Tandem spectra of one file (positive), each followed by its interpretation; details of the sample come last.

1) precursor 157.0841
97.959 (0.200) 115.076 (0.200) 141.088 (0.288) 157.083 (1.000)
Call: Tentative composition C6H14NaO3+. This scan alone may not settle the call. Elutes at 59 s.

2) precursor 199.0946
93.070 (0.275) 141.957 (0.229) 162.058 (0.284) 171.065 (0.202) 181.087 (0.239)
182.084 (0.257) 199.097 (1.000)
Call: Tentative composition C10H15O4+. This scan alone may not settle the call. Elutes at 59 s.

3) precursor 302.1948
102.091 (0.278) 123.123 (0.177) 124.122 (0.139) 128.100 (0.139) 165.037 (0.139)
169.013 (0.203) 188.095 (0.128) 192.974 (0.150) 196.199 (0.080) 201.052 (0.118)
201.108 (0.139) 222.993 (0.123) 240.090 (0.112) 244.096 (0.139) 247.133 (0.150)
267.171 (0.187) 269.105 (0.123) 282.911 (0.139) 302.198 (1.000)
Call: Tentative composition C15H28NO5+. This scan alone may not settle the call. Much of the strong signal is not assigned to this ion. Elutes at 67 s.

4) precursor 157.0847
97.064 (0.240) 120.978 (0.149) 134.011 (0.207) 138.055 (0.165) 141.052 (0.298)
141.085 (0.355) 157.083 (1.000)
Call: Tentative composition C6H14NaO3+. This scan alone may not settle the call. Elutes at 68 s.

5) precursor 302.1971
102.092 (0.507)[C5H12NO+] 103.096 (0.175) 122.058 (0.045) 123.046 (0.092)[C7H7O2+] 123.119 (0.113)[C9H15+]
139.037 (0.079)[C7H7O3+] 139.145 (0.127) 143.967 (0.154) 157.084 (0.072)[C8H13O3+] 201.080 (0.110)
207.065 (0.068) 208.090 (0.168) 213.153 (0.086) 223.070 (0.055) 231.140 (0.127)[C15H19O2+]
261.019 (0.058) 263.128 (0.075) 274.077 (0.086) 284.165 (0.062) 302.195 (1.000)[C15H28NO5+ (precursor)]
Call: C15H28NO5+; most likely C15H27NO5 as [M+H]+. No structure assigned. This scan alone may not settle the call. Estimated probability 0.79. Elutes at 69 s.
Chance of each structure for C15H27NO5 [M+H]+: CC1(C)CC(OC(=O)CCC(=O)O)CC(C)(C)N1CCO, p=0.46; CC1(C)CC(O)CC(C)(C)N1CCOC(=O)CCC(=O)O, p=0.03; CCON1C(C)(C)CC(OC(=O)CCC(=O)O)CC1(C)C, p=0.03; other, p=0.48

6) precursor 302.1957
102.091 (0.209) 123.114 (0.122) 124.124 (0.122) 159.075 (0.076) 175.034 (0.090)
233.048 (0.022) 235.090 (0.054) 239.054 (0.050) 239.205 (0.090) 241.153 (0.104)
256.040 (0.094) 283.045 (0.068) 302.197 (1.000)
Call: Ion formula C15H28NO5+; adduct and structure open. This scan alone may not settle the call. Elutes at 71 s.

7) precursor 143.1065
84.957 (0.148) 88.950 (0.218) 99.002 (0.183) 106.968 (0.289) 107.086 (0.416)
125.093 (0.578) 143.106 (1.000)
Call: Ion formula C8H15O2+; adduct and structure open. Elutes at 76 s.

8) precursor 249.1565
97.066 (0.170)[C6H9O+] 101.066 (0.135) 118.971 (0.130) 136.041 (0.103) 136.073 (1.000)[C6H11NNaO+]
137.081 (0.170) 137.865 (0.067) 152.083 (0.103) 154.064 (0.135) 154.087 (0.130)[C8H12NO2+]
155.089 (0.099) 175.144 (0.076) 209.036 (0.121) 231.085 (0.273)
Call: Ion formula C12H22N2NaO2+; adduct and structure open. This scan alone may not settle the call. Estimated probability 0.98. Elutes at 82 s.

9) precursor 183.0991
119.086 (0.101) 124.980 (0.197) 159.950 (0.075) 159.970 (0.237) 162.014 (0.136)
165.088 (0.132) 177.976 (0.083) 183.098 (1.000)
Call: Tentative composition C8H16NaO3+. This scan alone may not settle the call. Elutes at 90 s.

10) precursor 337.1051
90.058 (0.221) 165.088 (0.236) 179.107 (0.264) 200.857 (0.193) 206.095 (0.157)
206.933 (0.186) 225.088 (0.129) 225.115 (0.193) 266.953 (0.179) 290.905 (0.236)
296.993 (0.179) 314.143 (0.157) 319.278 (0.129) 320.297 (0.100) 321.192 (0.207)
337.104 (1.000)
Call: Tentative composition C18H18NaO5+. This ion alone may not settle the call. Elutes at 90 s.

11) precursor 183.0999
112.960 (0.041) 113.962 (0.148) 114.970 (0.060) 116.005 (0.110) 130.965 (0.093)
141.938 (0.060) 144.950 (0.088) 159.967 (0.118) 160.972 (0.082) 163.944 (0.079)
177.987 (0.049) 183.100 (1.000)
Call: Tentative composition C8H16NaO3+. This scan alone may not settle the call. Elutes at 91 s.

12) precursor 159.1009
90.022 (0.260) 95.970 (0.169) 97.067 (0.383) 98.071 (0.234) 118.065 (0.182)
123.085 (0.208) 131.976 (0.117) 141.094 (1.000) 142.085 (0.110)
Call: Tentative composition C8H15O3+. This scan alone may not settle the call. Elutes at 96 s.

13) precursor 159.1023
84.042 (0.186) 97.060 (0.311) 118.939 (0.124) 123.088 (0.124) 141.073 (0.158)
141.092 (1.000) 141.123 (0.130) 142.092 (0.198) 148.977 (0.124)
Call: Ion formula C8H15O3+; adduct and structure open. This scan alone may not settle the call. Much of the strong signal is not assigned to this ion. Elutes at 98 s.

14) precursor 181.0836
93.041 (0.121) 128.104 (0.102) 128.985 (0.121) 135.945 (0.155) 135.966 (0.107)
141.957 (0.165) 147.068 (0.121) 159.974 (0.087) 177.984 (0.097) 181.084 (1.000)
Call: Tentative composition C8H14NaO3+. This ion alone may not settle the call. Elutes at 100 s.

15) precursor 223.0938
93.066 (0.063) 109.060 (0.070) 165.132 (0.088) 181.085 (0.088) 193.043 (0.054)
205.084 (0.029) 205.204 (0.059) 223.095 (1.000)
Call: Tentative composition C10H16NaO4+. This ion alone may not settle the call. Elutes at 116 s.

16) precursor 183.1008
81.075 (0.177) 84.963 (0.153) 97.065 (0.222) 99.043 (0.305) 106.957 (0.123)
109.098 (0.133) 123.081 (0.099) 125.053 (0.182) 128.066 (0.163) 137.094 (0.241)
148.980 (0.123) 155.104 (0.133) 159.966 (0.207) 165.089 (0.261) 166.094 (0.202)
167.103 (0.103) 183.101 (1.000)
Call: C10H15O3+; most likely C10H14O3 as [M+H]+. No structure assigned. Elutes at 116 s.

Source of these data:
Mass spectrometer: maXis
Method: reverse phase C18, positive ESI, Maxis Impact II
Run type: blank
Project: Lululemon clothes study
Tags: clothes, beauty
Accession: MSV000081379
